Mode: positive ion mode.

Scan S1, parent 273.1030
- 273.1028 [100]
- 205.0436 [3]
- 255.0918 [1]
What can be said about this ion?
Neutral losses: H2O to 255.0918. The ion is C18H13N2O+. A better scan would help confirm this. Retention time: 548 s.

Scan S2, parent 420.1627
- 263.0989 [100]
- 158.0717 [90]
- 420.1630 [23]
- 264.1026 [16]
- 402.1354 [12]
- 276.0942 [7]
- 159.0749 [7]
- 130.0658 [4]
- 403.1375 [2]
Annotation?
Small ions: 158.0717 C9H8N3+. Candidate ion formulas, none certain: C20H27ClN5OS+, score 0.09. Retention time: 551 s.

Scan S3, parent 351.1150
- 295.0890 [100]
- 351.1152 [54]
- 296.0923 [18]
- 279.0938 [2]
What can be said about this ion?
Candidate ion formulas, none certain: C21H20O3P+, score 0.22. Retention time: 556 s.

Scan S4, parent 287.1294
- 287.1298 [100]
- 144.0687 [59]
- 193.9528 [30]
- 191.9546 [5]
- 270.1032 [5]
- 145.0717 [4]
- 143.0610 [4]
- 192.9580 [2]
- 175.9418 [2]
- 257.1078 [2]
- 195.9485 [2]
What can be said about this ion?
Best ion formula, uncertain: C18H15N4+. Estimated probability 0.64. Retention time: 556 s.

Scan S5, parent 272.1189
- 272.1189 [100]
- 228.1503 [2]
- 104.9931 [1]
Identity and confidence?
The ion is C18H14N3+. A better scan would help confirm this. Retention time: 562 s.

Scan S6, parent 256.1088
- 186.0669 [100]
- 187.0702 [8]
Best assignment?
Best ion formula, uncertain: C14H14N3O2+. Estimated probability 0.70. Retention time: 566 s.

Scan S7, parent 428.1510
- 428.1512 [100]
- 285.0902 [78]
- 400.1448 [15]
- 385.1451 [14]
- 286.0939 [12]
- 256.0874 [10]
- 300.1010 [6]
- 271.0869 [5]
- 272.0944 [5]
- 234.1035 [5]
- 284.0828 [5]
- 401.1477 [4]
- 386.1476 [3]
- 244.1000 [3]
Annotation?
Neutral losses: HNCO to 385.1451. Retention time: 567 s.

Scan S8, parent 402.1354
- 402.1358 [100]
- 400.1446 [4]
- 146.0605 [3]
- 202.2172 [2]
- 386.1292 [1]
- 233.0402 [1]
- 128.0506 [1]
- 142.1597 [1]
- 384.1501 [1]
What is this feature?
Small ions: 146.0605 C9H8NO+, 142.1597 C9H20N+, 128.0506 C9H6N+. Retention time: 567 s.

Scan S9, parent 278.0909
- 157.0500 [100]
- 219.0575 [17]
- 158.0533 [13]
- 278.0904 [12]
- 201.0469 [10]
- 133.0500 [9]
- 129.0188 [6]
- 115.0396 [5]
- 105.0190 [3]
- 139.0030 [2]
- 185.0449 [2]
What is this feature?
Small ions: 129.0188 C5H5O4+. Candidate ion formulas, none certain: C9H17N3O5P+, score 0.42. Retention time: 567 s.

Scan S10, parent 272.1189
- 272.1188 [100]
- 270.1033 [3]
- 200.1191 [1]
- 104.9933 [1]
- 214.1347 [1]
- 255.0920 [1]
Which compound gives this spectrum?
Neutral losses: NH3 to 255.0920. The ion is C18H14N3+. A better scan would help confirm this. Retention time: 572 s.

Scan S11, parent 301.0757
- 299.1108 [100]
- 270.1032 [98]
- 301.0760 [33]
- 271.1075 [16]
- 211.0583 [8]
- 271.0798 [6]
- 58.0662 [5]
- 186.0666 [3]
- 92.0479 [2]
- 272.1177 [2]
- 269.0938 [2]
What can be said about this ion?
Best ion formula, uncertain: C18H15NaOP+. Another ion of the same compound would help confirm this. Retention time: 572 s.

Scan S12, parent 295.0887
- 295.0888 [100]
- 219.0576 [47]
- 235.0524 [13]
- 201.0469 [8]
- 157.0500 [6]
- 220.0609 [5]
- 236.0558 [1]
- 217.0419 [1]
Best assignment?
[M+H]+ of C18H15O2P, probably O=P(Oc1ccccc1)(c1ccccc1)c1ccccc1. Likely class: Benzene and substituted derivatives. Estimated probability 0.74. Retention time: 573 s.
Ranked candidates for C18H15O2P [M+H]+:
  O=P(Oc1ccccc1)(c1ccccc1)c1ccccc1 (0.74)
  other (0.26)

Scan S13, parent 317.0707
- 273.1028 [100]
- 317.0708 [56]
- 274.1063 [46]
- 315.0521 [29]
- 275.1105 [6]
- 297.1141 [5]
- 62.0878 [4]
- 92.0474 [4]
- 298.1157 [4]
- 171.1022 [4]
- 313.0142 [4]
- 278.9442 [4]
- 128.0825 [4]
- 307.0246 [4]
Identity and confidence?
The ion is C18H15NaO2P+. Another ion of the same compound would help confirm this. Some main peaks are unassigned, so the spectrum may be mixed. Retention time: 574 s.

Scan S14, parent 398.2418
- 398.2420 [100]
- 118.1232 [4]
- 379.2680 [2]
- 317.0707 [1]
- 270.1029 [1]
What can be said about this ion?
Tentatively CC(C)(C)C(=O)Nc1cc(NC(=O)C(C)(C)C)cc(NC(=O)C(C)(C)C)c1 (C21H33N3O3, [M+Na]+). Another ion of the same compound would help confirm this. Estimated probability 0.68. Retention time: 574 s.

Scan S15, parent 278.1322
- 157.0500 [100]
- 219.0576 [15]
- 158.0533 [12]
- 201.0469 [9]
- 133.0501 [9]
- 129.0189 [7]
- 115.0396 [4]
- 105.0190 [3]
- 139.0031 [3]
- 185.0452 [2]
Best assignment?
[M+H]+ of C12H20O7, probably Triethyl citrate, CCOC(=O)CC(O)(CC(=O)OCC)C(=O)OCC. Likely class: Carboxylic acids and derivatives. What was isolated is the M+1 isotope of that ion. Estimated probability 0.86. Retention time: 578 s.

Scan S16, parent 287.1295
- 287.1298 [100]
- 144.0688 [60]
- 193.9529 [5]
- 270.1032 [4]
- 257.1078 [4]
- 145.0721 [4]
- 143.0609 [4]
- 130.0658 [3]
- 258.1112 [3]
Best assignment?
Best ion formula, uncertain: C18H15N4+. Estimated probability 0.64. Retention time: 579 s.

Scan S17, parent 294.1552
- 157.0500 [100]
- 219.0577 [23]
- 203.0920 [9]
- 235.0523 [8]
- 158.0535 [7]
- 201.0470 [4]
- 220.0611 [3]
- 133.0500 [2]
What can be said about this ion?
[M+NH4]+ of C12H20O7, probably Triethyl citrate, CCOC(=O)CC(O)(CC(=O)OCC)C(=O)OCC. Estimated probability 0.84. Retention time: 579 s.
Ranked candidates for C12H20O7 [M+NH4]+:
  Triethyl citrate, CCOC(=O)CC(O)(CC(=O)OCC)C(=O)OCC (0.84)
  other (0.16)

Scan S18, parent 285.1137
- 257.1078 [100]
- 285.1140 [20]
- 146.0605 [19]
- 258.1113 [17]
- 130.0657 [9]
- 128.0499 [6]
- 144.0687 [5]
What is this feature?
Best ion formula, uncertain: C18H13N4+. Retention time: 581 s.

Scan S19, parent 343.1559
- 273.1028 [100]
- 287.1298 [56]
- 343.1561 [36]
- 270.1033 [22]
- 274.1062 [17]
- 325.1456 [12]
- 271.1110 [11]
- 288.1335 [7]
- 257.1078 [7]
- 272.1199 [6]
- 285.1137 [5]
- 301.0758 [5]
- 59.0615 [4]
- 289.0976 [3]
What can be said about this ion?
Neutral losses: H2O to 325.1456. Candidate ion formulas, none certain: C21H19N4O+, score 0.15. Retention time: 583 s.

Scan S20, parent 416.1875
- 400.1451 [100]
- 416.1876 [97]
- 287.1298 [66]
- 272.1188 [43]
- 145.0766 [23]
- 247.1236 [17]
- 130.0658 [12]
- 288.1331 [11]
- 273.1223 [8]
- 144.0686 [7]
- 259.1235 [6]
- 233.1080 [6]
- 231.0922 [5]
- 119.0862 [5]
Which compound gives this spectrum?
Small ions: 145.0766 C9H9N2+, 130.0658 C9H8N+, 119.0862 C9H11+. Retention time: 587 s.

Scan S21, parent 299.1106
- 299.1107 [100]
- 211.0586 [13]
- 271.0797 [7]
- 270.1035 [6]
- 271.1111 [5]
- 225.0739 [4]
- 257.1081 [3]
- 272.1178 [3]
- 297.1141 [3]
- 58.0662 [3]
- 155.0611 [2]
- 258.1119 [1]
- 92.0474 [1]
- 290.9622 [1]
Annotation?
Neutral losses: C2H4 to 271.0797. Best structure, with high confidence: Triethyl citrate, CCOC(=O)CC(O)(CC(=O)OCC)C(=O)OCC (C12H20O7, [M+Na]+). Retention time: 592 s.

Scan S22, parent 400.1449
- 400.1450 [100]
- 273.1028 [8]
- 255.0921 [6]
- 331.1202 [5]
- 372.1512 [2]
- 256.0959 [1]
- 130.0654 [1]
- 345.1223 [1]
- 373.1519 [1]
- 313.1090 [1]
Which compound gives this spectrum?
Neutral losses: CO to 372.1512. Small ions: 130.0654 C9H8N+. Retention time: 597 s.

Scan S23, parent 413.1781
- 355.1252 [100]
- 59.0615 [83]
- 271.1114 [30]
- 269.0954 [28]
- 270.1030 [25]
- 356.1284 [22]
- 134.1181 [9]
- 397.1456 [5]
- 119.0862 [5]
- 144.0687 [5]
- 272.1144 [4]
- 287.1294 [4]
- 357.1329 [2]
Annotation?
Small ions: 134.1181 C6H16NO2+, 119.0862 C9H11+. Retention time: 602 s.

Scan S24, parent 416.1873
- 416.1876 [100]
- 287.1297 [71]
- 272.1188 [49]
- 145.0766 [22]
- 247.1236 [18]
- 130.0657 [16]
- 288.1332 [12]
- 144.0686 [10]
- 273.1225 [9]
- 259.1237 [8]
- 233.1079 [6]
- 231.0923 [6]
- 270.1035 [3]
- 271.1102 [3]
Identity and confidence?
Small ions: 145.0766 C9H9N2+, 130.0657 C9H8N+. Retention time: 610 s.

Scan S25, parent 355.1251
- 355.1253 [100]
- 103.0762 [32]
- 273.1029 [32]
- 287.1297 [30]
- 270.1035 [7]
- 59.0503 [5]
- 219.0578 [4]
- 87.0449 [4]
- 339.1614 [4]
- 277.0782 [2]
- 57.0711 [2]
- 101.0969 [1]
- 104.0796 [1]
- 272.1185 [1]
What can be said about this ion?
Small ions: 103.0762 C5H11O2+, 87.0449 C4H7O2+. Retention time: 611 s.

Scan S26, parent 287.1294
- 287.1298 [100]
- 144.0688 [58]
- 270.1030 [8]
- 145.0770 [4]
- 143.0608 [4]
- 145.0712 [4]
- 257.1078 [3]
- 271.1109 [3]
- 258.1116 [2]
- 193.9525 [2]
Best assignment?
Neutral losses: NH3 to 270.1030. Fragments: 270.1030 C18H12N3+, 145.0770 C9H9N2+, 143.0608 C9H7N2+. Best ion formula, uncertain: C18H15N4+. Estimated probability 0.64. Retention time: 614 s.

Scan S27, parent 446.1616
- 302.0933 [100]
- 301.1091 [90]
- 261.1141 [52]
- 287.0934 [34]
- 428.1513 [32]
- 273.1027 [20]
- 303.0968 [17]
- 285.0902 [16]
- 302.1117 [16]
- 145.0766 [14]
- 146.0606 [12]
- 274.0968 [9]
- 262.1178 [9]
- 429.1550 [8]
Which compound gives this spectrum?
Neutral losses: H2O to 428.1513. Small ions: 145.0766 C9H9N2+. Candidate ion formulas, none certain: C19H24N7O4S+, score 0.28. Retention time: 615 s.

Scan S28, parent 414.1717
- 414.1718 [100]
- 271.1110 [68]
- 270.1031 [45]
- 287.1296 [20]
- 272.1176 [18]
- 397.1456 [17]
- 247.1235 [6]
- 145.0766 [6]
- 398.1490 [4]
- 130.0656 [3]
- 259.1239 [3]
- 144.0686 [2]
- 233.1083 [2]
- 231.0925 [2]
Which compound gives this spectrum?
Neutral losses: NH3 to 397.1456. Candidate ion formulas, none certain: C24H26ClN3Na+, score 0.51; C19H30ClN3O3P+, score 0.09. If right, neutral C24H26ClN3, [M+Na]+. If C24H26ClN3Na+: fragments: 397.1456 C24H23ClN2Na+, 287.1296 C15H21ClN2Na+, 272.1176 C16H15N3Na+. Retention time: 617 s.

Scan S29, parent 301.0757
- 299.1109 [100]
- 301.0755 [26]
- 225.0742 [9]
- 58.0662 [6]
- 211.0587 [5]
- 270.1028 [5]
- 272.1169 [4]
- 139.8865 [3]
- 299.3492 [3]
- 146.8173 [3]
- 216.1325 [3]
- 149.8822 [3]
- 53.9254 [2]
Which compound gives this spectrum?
Best ion formula, uncertain: C18H15NaOP+. Another ion of the same compound would help confirm this. Some main peaks are unassigned, so the spectrum may be mixed. Retention time: 617 s.

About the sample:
Sample origin: Homo sapiens
Instrument: Q Exactive
Material: cultured cells
Project: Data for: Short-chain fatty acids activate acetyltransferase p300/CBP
